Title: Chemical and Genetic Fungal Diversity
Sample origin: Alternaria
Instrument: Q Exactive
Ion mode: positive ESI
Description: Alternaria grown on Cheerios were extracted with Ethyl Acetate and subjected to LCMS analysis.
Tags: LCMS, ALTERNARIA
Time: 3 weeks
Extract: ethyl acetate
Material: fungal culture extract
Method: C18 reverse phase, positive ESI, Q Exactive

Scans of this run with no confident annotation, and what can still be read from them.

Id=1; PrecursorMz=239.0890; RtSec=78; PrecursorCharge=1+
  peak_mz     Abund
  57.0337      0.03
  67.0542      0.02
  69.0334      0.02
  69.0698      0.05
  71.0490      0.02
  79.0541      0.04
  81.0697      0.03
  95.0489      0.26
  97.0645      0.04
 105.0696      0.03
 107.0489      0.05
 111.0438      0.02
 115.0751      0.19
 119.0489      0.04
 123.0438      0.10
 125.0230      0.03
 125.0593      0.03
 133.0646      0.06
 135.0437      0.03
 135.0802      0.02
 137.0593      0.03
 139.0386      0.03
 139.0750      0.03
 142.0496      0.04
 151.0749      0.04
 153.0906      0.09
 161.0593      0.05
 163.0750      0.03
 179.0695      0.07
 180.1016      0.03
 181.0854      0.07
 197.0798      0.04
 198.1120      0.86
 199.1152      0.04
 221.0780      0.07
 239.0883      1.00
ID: Tentative composition C10H16NaO5+. This ion alone may not settle the call.

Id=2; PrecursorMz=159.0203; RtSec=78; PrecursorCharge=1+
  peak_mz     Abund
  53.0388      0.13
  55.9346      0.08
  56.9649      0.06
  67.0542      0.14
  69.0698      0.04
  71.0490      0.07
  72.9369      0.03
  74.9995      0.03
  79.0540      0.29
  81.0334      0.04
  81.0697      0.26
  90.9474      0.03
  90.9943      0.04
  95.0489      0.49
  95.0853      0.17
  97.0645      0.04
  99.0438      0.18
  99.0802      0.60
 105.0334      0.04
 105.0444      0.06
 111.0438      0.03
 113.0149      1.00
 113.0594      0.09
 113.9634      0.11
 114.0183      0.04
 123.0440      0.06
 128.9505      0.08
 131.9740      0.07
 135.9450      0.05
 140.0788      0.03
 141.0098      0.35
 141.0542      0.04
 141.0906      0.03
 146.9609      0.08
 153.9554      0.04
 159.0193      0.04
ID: Ion C7H8ClO2+, likely [M+H]+ of C7H7ClO2; structure open.
Fragment ions: 53.0388 C4H5+ | 67.0542 C5H7+ | 71.0490 C4H7O+ | 79.0540 C6H7+ | 81.0334 C5H5O+ | 90.9943 C3H4ClO+ | 95.0489 C6H7O+ | 99.0438 C5H7O2+ | 105.0334 C7H5O+ | 113.0149 C6H6Cl+ | 123.0440 C7H7O2+ | 141.0098 C7H6ClO+ | 159.0193 precursor
Chance of each structure for C7H7ClO2 [M+H]+: O=C(O)C=CC=CC=CCl (in silico), p=0.13 | not listed, p=0.87

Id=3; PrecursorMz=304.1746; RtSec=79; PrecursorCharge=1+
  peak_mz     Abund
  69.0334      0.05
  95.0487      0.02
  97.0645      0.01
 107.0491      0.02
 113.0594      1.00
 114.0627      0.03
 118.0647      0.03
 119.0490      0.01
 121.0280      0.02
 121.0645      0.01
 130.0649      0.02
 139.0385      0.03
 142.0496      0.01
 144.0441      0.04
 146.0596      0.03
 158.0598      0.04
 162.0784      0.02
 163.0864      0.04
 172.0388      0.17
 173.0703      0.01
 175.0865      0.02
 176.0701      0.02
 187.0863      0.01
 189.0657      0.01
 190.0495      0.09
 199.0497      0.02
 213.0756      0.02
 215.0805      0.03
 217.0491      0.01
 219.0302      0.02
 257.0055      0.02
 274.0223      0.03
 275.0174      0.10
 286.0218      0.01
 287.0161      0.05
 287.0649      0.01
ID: [M+NH4]+ of C14H22O6, probably C=C(C)C(=O)OCCOCCOCCOC(=O)C(=C)C. Class: Carboxylic acids and derivatives.
Fragment ions: 69.0334 C4H5O+ | 113.0594 C6H9O2+
Chance of each structure for C14H22O6 [M+NH4]+: C=C(C)C(=O)OCCOCCOCCOC(=O)C(=C)C, p=0.71 | not listed, p=0.29

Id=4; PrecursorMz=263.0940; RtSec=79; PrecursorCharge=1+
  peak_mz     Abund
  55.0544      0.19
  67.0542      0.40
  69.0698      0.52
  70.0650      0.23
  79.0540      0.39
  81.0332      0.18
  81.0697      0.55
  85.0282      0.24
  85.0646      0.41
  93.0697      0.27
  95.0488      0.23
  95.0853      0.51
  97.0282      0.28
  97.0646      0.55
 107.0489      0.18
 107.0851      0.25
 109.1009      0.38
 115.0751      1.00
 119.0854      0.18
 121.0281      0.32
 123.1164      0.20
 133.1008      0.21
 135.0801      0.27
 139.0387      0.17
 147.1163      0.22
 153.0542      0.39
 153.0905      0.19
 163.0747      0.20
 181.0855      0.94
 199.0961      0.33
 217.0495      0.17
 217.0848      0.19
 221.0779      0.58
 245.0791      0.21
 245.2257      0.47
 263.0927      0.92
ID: By mass alone: 147.1163 C11H15+, 135.0801 C9H11O+, 133.1008 C10H13+, 123.1164 C9H15+, 119.0854 C9H11+, 115.0751 C6H11O2+, 109.1009 C8H13+, 107.0851 C8H11+, 107.0489 C7H7O+, 97.0646 C6H9O+, 97.0282 C5H5O2+, 95.0853 C7H11+, 95.0488 C6H7O+, 93.0697 C7H9+, 85.0646 C5H9O+, 85.0282 C4H5O2+, 81.0697 C6H9+, 81.0332 C5H5O+, 79.0540 C6H7+, 70.0650 C4H8N+, 69.0698 C5H9+, 67.0542 C5H7+, 55.0544 C4H7+. Possible markers: 70.0650 (proline immonium). Formula: undetermined. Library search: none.

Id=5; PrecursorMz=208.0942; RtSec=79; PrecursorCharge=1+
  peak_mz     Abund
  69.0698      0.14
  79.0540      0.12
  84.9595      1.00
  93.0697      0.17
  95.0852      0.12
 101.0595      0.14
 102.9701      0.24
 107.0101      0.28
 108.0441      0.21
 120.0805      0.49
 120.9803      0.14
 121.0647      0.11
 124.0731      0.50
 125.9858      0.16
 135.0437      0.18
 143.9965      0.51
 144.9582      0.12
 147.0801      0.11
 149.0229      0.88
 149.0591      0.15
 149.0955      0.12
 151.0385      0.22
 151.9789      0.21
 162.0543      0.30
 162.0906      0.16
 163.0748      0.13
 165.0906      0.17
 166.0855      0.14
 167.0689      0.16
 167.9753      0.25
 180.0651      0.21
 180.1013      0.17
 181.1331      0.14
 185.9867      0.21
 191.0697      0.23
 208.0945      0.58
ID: Tentative composition C9H15NNaO3+. This ion alone may not settle the call.

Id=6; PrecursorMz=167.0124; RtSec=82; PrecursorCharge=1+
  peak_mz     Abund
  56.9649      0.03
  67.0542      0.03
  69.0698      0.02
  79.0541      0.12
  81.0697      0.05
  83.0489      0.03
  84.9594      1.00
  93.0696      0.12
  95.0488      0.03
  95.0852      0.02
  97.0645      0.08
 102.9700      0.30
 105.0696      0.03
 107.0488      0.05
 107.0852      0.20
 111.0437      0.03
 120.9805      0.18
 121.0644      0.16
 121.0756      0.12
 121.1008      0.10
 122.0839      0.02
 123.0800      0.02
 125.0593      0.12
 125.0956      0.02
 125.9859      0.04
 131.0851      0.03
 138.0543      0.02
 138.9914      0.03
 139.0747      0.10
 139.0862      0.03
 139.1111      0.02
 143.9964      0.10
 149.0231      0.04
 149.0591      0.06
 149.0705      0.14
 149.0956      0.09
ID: Reads as calcium adduct ion (CaC5H7N2O2+). A better scan would help confirm this.

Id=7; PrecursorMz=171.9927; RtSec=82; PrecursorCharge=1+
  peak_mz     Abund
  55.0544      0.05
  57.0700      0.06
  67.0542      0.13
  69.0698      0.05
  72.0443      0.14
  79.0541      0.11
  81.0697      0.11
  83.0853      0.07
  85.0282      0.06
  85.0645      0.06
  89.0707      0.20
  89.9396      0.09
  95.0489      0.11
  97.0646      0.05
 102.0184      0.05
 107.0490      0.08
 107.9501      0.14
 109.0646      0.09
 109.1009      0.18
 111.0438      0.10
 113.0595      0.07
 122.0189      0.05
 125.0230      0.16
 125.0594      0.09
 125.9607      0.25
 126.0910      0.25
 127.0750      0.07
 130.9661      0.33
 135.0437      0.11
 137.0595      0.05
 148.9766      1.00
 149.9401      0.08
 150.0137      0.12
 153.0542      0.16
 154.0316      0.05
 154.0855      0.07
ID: Reads as iron adduct ion (FeC4H8N2O2+). A better scan would help confirm this.

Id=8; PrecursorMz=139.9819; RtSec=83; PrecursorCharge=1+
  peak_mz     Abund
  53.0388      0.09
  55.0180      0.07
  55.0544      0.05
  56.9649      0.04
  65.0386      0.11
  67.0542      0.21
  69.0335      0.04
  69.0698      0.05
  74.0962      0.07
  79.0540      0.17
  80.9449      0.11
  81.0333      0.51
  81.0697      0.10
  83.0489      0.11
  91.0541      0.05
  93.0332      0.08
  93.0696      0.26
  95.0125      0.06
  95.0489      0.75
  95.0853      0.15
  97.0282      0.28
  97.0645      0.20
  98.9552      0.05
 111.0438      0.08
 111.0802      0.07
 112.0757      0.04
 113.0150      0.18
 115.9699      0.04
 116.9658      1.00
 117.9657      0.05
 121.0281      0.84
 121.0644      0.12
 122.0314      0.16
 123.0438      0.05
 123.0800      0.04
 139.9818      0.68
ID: Formula: undetermined. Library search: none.

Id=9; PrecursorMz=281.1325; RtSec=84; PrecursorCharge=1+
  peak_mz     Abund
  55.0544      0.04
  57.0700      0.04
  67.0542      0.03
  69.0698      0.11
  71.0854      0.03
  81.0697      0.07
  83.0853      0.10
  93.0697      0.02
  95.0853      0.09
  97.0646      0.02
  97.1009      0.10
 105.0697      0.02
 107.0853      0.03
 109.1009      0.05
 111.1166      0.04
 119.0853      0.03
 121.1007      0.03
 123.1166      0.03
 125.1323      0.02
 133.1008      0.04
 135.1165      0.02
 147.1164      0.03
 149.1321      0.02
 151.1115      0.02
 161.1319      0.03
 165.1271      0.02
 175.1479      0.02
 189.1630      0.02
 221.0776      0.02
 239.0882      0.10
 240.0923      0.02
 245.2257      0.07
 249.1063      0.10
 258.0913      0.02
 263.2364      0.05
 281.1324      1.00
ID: Ion C9H18N6NaO3+, likely [M+Na]+ of C9H18N6O3; structure open. This ion alone may not settle the call.
Fragment ions: 55.0544 C4H7+ | 57.0700 C4H9+ | 67.0542 C5H7+ | 69.0698 C5H9+ | 71.0854 C5H11+ | 249.1063 C8H14N6NaO2+ | 281.1324 precursor

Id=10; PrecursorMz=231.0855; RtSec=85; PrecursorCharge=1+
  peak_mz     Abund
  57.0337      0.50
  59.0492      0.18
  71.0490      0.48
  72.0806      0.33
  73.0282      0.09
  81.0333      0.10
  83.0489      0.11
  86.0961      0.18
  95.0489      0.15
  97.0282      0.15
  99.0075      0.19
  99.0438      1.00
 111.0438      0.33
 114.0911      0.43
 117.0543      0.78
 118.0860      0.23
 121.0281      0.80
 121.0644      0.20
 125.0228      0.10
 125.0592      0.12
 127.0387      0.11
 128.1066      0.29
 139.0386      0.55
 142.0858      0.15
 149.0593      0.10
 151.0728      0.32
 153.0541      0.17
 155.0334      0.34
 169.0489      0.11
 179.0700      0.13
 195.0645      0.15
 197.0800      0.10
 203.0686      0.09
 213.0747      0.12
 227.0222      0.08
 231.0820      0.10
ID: Mass differences fit H2O to 213.0747, 2 H2O to 195.0645, C5H8O4 to 99.0438. By mass alone: 155.0334 C7H7O4+, 153.0541 C8H9O3+, 139.0386 C7H7O3+, 127.0387 C6H7O3+, 125.0592 C7H9O2+, 125.0228 C6H5O3+, 121.0644 C8H9O+, 117.0543 C5H9O3+, 111.0438 C6H7O2+, 99.0438 C5H7O2+, 99.0075 C4H3O3+, 97.0282 C5H5O2+, 95.0489 C6H7O+, 83.0489 C5H7O+, 81.0333 C5H5O+, 73.0282 C3H5O2+, 72.0806 C4H10N+, 71.0490 C4H7O+, 59.0492 C3H7O+, 57.0337 C3H5O+. Formula: undetermined. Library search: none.

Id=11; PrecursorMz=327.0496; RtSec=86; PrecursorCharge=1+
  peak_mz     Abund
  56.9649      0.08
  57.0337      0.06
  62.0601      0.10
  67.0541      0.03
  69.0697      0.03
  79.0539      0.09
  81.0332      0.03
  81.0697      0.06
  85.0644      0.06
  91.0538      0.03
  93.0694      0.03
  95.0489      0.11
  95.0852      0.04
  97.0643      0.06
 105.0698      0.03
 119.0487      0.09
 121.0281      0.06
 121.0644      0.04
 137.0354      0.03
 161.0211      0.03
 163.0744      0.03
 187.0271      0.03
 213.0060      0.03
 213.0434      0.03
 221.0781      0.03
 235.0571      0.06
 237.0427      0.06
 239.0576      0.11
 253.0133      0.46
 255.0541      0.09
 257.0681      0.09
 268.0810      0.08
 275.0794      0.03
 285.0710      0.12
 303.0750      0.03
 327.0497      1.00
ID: Likely metal adduct ion.

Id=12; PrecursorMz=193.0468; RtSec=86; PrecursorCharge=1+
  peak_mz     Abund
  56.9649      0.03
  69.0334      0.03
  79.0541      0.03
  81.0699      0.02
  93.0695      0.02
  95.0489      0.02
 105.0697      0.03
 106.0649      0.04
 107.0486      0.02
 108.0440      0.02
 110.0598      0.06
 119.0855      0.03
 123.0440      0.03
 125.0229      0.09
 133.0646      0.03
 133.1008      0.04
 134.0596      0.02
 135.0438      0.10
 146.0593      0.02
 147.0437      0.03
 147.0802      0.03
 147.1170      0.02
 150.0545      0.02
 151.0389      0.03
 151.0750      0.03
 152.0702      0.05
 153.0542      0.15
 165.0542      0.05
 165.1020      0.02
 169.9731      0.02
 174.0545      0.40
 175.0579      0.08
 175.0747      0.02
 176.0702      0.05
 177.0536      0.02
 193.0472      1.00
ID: Ion formula C8H10NaO4+; adduct and structure open. This ion alone may not settle the call.

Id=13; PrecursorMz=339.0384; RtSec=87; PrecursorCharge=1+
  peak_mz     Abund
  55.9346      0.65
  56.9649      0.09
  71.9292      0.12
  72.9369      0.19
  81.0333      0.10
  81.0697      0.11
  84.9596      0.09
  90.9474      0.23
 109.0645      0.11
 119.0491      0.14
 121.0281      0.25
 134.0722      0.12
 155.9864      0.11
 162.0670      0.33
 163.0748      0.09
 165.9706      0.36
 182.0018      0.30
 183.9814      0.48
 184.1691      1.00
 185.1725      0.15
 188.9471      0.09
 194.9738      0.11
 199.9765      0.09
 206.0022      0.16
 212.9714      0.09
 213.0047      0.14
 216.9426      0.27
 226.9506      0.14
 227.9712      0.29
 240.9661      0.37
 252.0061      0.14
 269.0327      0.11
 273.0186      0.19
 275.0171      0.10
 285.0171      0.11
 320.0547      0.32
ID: Reads as iron adduct ion (FeC13H17NO6+).

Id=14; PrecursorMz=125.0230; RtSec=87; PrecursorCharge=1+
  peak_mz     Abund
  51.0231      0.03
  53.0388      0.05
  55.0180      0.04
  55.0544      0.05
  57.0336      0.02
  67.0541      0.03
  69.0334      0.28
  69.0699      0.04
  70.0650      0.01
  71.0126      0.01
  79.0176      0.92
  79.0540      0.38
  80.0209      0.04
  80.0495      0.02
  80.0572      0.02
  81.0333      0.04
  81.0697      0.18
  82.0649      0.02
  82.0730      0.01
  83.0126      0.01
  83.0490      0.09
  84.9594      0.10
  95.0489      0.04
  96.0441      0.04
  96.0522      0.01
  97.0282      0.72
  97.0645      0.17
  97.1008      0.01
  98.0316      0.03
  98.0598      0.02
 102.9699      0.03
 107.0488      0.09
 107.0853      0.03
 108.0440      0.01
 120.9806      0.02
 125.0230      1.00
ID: Ion C6H5O3+, likely [M+H]+ of C6H4O3; structure open.
Fragment ions: 53.0388 C4H5+ | 55.0180 C3H3O+ | 69.0334 C4H5O+ | 79.0176 C5H3O+ | 81.0333 C5H5O+ | 97.0282 C5H5O2+ | 125.0230 precursor
Chance of each structure for C6H4O3 [M+H]+: 2,5-Furandicarboxaldehyde, O=Cc1ccc(C=O)o1, p=0.03 | 6-oxopyran-3-carbaldehyde, O=Cc1ccc(=O)oc1, p=0.03 | 2-(5-oxofuran-2-ylidene)acetaldehyde, O=CC=C1C=CC(=O)O1, p=0.03 | 7,8-dioxabicyclo[4.2.0]octa-1,3,5-trien-2-ol, Oc1cccc2ooc12, p=0.03 | not listed, p=0.88

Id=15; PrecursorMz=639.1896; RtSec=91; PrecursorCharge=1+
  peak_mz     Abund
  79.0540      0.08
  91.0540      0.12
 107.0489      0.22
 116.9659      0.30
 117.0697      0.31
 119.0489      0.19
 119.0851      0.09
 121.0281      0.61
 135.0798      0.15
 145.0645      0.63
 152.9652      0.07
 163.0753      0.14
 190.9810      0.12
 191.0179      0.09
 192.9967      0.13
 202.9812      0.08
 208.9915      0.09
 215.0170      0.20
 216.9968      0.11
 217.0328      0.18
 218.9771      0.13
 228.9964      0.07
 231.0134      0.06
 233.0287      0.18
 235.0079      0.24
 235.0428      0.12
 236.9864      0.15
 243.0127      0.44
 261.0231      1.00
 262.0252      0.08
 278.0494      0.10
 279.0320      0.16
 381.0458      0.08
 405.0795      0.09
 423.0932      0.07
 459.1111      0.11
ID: By mass alone: 135.0798 C9H11O+, 119.0851 C9H11+, 117.0697 C9H9+, 107.0489 C7H7O+, 91.0540 C7H7+, 79.0540 C6H7+. Formula: undetermined. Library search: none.

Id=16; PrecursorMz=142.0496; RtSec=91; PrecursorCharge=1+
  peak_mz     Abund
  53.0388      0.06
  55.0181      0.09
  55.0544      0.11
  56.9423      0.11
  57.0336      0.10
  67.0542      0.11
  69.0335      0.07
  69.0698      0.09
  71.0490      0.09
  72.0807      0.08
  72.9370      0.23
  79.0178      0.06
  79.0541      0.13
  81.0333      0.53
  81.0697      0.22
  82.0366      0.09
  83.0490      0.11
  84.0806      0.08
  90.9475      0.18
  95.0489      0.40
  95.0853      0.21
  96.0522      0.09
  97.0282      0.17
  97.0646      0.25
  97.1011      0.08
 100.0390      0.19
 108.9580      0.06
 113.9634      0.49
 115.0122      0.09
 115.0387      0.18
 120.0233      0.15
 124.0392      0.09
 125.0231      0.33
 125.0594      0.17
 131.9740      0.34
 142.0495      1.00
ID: Ion formula C6H8NO3+; adduct and structure open. A better scan would help confirm this.
